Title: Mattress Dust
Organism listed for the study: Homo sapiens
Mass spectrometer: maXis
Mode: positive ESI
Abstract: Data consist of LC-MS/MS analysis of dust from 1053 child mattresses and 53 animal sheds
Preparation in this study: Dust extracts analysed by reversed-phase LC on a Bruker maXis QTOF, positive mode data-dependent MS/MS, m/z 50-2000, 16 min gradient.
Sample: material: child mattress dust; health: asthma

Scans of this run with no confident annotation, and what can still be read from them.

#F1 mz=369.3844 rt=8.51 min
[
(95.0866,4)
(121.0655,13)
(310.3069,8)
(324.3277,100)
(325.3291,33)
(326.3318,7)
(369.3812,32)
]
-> Likely Stearamidopropyl dimethylamine, CCCCCCCCCCCCCCCCCC(=O)NCCCN(C)C or a close isomer (C23H48N2O, [M+H]+). (p = 0.80).
Peak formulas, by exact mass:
- 369.3812 precursor
- 324.3277 C21H42NO+ (loss of C2H7N)
- 310.3069 C20H40NO+ (loss of C3H9N)
- 95.0866 C7H11+
Possible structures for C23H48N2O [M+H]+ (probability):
- Stearamidopropyl dimethylamine, CCCCCCCCCCCCCCCCCC(=O)NCCCN(C)C 80%
- other 20%

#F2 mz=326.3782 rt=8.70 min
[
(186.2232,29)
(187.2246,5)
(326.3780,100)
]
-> Didecyl-dimethylammonium, CCCCCCCCCC[N+](C)(C)CCCCCCCCCC or a close isomer (C22H48N, [M]+). (p = 0.96).
Peak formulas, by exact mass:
- 326.3780 precursor
- 186.2232 C12H28N+
Possible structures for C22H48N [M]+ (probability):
- Didecyl-dimethylammonium, CCCCCCCCCC[N+](C)(C)CCCCCCCCCC 96%
- other 4%

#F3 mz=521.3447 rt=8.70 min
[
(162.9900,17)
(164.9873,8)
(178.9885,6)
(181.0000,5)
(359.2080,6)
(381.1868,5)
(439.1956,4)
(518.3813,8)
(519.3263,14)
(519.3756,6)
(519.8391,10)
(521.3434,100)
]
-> Ion formula probably C28H50NaO7+.

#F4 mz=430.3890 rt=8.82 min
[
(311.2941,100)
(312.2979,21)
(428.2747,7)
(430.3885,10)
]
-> [M]+ of C25H52NO4; a weak lead is bis(2-hydroxyethyl)-methyl-(2-octadecanoyloxyethyl)azanium, CCCCCCCCCCCCCCCCCC(=O)OCC[N+](C)(CCO)CCO or something close to it. (p = 0.61).
Peak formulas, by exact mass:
- 430.3885 precursor
- 311.2941 C20H39O2+
Possible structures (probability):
- bis(2-hydroxyethyl)-methyl-(2-octadecanoyloxyethyl)azanium, CCCCCCCCCCCCCCCCCC(=O)OCC[N+](C)(CCO)CCO as [M]+ 61%
- 2-(2-prop-2-enoxyethoxy)ethyl octadecanoate, C=CCOCCOCCOC(=O)CCCCCCCCCCCCCCCCC as [M+NH4]+ 4%
- 2-[2-[2-(methylamino)ethoxy]ethoxy]ethyl octadecanoate, CCCCCCCCCCCCCCCCCC(=O)OCCOCCOCCNC as [M+H]+ 3%
- other 32%

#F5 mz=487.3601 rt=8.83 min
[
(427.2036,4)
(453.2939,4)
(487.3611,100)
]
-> Ion formula probably C25H52NaO7+. Another ion of the same compound would help confirm this.

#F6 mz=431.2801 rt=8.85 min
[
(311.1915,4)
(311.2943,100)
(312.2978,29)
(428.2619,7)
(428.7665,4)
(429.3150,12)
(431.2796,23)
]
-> Ion formula C26H39O5+; adduct and structure open. This scan alone may not settle the call.

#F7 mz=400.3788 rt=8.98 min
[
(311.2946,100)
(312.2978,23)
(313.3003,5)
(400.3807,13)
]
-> [M]+ of C24H50NO3; a weak lead is 2-hydroxyethyl-dimethyl-(2-octadecanoyloxyethyl)azanium, CCCCCCCCCCCCCCCCCC(=O)OCC[N+](C)(C)CCO or something close to it. (p = 0.59).
Peak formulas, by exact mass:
- 400.3807 precursor
- 311.2946 C20H39O2+ (loss of C4H11NO)
Possible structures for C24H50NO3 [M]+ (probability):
- 2-hydroxyethyl-dimethyl-(2-octadecanoyloxyethyl)azanium, CCCCCCCCCCCCCCCCCC(=O)OCC[N+](C)(C)CCO 59%
- other 41%

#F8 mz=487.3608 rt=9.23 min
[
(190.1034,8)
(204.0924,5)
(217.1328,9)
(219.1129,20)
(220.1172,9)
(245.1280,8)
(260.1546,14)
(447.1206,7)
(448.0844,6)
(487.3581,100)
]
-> Ion formula probably C25H52NaO7+. Another ion of the same compound would help confirm this.

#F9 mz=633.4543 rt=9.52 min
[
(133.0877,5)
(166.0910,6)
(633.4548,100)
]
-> Ion formula C32H66NaO10+; adduct and structure open. Another ion of the same compound would help confirm this.

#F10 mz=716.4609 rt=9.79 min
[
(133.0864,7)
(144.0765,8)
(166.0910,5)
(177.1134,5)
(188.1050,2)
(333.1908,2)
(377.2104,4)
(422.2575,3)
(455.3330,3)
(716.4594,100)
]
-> Ion formula probably C34H70NO12S+. This scan alone may not settle the call. (p = 0.73).
Peak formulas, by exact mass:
- 716.4594 precursor
- 422.2575 C20H40NO6S+
- 188.1050 C12H14NO+
- 166.0910 C6H16NO2S+

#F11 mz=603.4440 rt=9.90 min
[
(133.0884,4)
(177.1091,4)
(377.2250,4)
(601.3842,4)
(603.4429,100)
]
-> Ion formula probably C31H64NaO9+. This scan alone may not settle the call.

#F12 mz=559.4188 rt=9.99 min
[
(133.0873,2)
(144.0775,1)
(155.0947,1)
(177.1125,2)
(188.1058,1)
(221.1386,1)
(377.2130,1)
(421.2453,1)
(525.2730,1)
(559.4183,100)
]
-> Ion C29H60NaO8+, likely [M+Na]+ of C29H60O8; structure open. Likely class: Organooxygen compounds. (p = 0.71).
Peak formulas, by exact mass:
- 559.4183 precursor
- 377.2130 C16H34NaO8+
Possible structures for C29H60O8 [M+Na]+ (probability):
- CCCCCCCCCCCCCOCCOCCOCCOCCOCCOCCOCCOCC 36%
- CCCCCCCCCCCCCCCOCCOCCOCCOCCOCCOCCOCCO 15%
- CCCCCCCCCCCCOCCOCCOCCOCCOCCCCCOCCOCCO 4%
- other 45%

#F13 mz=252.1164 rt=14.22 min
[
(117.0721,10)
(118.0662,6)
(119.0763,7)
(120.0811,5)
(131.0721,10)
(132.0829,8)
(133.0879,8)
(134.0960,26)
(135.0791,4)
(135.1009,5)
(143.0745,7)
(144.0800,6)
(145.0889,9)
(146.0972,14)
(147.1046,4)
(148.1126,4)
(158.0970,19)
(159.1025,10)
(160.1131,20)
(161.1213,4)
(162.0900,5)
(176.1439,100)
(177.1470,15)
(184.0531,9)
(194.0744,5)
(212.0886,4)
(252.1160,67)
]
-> Tentative formulas, best first: C12H18N3OS+ (score 0.41, explains 91%).

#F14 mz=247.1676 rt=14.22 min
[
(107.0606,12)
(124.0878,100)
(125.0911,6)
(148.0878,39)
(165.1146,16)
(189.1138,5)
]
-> Ion formula probably C12H19N6+. (p = 0.74).
Peak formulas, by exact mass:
- 189.1138 C10H13N4+ (loss of C2H6N2)
- 165.1146 C8H13N4+ (loss of C4H6N2)
- 148.0878 C8H10N3+ (loss of C4H9N3)
- 124.0878 C6H10N3+
- 107.0606 C6H7N2+

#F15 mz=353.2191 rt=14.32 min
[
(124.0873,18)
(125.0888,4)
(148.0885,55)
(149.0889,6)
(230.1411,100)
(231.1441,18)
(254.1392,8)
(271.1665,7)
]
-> Tentative formulas, best first: C17H29N4O4+ (score 0.11, explains 87%).
